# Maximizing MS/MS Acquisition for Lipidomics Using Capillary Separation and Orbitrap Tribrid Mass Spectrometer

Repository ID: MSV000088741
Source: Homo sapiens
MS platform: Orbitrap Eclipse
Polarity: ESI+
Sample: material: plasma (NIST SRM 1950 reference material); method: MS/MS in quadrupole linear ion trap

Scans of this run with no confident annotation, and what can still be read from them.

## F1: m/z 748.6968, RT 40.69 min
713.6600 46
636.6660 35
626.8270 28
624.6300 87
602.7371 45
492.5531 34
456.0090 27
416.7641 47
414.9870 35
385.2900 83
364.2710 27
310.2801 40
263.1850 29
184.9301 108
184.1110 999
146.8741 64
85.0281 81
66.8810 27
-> Best ion formula, uncertain: C51H90NO2+.

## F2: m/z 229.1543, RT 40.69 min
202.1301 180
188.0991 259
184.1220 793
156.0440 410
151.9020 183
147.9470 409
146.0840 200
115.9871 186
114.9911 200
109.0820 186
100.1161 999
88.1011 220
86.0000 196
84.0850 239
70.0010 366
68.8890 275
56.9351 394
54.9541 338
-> Best ion formula, uncertain: C11H21N2O3+. This scan alone may not settle the call. Some main peaks are unassigned, so the spectrum may be mixed.

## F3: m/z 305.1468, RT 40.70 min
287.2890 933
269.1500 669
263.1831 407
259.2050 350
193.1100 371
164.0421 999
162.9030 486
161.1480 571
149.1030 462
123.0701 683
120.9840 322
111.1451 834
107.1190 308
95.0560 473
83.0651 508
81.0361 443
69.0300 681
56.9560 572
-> Best ion formula, uncertain: C14H22N2NaO4+. This ion alone may not settle the call. Some main peaks are unassigned, so the spectrum may be mixed.

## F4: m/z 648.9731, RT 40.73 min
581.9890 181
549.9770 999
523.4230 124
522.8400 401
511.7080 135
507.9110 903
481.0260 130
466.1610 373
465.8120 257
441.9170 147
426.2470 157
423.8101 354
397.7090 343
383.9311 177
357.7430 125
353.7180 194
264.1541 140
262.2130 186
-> Reads as inorganic or metal-containing ion.

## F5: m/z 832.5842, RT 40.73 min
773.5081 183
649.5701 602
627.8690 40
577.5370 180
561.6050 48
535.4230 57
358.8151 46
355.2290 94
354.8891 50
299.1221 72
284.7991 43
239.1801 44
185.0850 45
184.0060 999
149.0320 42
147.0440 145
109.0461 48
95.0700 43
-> Likely the lipid PC 40:7 (C48H82NO8P, [M+H]+). This scan alone may not settle the call.

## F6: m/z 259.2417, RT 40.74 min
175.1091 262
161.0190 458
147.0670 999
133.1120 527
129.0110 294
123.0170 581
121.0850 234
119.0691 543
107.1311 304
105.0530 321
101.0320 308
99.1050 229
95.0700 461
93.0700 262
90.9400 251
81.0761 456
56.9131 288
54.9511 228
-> Unassigned.

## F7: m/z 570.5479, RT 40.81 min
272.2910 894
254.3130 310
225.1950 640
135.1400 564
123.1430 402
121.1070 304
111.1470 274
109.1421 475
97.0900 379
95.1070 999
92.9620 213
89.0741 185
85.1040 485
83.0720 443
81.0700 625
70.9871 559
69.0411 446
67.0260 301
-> Not annotated.

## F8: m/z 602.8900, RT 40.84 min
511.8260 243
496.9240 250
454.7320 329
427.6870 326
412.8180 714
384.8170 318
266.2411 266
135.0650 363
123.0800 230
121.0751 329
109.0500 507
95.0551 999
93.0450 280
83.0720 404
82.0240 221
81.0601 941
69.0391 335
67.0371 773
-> Precursor loses C3H9NO2 to 511.8260.

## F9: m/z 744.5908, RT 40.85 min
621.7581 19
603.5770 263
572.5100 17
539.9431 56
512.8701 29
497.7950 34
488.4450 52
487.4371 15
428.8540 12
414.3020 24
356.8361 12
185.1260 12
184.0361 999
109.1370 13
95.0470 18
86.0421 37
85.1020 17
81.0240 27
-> Best ion formula, uncertain: C42H83NO7P+.

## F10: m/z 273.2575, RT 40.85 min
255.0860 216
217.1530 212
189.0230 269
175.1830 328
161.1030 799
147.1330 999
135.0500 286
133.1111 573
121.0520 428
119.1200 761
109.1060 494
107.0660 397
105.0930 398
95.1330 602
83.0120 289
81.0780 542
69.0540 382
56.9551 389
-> Not annotated.

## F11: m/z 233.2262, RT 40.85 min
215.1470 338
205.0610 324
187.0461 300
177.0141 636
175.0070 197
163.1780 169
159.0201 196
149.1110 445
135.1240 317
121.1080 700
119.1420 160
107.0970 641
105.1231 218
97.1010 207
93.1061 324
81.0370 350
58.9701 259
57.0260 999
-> Not annotated.

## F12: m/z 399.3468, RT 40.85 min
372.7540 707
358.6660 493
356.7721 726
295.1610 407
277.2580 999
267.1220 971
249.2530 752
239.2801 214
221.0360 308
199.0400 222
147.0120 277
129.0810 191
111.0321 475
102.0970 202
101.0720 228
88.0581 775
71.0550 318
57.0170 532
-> Best ion formula, uncertain: C24H47O4+. Some main peaks are unassigned, so the spectrum may be mixed.

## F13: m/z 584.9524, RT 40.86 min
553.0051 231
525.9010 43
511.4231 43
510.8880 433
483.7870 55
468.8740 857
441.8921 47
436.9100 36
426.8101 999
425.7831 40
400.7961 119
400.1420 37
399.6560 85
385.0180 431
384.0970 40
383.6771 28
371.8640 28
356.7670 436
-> Reads as inorganic or metal-containing ion.

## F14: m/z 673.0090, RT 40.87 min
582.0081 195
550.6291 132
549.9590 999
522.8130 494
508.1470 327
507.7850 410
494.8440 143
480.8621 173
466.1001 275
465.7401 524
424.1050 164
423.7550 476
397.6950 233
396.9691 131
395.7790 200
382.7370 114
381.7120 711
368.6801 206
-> Reads as inorganic or metal-containing ion.

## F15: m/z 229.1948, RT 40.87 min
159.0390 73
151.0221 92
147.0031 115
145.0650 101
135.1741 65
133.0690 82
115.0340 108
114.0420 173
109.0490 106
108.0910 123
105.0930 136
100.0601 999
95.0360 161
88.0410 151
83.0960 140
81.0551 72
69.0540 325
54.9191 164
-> No annotation.

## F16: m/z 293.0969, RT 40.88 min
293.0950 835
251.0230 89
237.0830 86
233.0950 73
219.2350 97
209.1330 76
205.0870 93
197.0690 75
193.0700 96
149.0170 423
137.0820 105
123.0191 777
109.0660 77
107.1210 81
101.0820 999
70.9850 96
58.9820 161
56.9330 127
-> No confident match or formula.

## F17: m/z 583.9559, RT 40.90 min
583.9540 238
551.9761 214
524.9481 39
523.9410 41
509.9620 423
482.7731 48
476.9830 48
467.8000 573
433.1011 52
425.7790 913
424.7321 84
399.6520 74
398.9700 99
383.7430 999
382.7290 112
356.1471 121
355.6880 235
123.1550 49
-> Reads as inorganic or metal-containing ion.

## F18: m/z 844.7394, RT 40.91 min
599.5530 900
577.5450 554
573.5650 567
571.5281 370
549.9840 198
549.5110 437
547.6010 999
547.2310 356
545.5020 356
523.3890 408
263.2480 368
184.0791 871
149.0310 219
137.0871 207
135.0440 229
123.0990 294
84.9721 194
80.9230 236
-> Best ion formula, uncertain: C53H98NO6+.

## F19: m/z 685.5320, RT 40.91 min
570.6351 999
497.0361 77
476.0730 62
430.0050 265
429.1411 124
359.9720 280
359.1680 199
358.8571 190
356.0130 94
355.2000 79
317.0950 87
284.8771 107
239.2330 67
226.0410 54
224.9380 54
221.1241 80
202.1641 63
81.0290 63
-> Best ion formula, uncertain: C45H74KO2+. This ion alone may not settle the call. Some main peaks are unassigned, so the spectrum may be mixed.

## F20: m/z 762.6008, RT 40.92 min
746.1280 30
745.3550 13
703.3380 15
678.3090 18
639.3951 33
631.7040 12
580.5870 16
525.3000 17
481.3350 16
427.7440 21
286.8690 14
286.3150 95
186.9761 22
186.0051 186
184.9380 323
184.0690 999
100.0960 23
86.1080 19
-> Ion formula C42H85NO8P+; adduct and structure open.

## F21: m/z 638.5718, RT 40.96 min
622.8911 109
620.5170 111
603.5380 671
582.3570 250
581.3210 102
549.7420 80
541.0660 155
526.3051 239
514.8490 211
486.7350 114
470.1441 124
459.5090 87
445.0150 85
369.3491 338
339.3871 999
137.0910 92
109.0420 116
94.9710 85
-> Best ion formula, uncertain: C39H76NO5+.

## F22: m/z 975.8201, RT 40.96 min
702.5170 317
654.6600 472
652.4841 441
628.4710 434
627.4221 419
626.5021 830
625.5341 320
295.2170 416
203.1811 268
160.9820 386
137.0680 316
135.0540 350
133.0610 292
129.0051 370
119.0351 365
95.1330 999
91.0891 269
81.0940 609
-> No annotation.

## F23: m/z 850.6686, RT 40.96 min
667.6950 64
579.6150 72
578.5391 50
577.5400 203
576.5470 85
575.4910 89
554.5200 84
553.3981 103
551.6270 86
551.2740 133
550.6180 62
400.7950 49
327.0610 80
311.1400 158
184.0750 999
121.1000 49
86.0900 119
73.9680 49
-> Likely the lipid PC O-42:5 (C50H92NO7P, [M+H]+).

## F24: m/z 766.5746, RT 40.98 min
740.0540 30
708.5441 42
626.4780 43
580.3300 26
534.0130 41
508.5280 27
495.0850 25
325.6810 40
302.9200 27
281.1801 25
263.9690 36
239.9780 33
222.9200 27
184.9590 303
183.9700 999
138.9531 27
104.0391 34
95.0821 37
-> Best ion formula, uncertain: C44H81NO7P+. Some main peaks are unassigned, so the spectrum may be mixed.

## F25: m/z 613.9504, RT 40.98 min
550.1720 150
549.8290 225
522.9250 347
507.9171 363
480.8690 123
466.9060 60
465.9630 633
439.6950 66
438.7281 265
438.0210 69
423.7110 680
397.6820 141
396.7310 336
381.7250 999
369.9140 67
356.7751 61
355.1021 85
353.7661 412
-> Reads as inorganic or metal-containing ion.
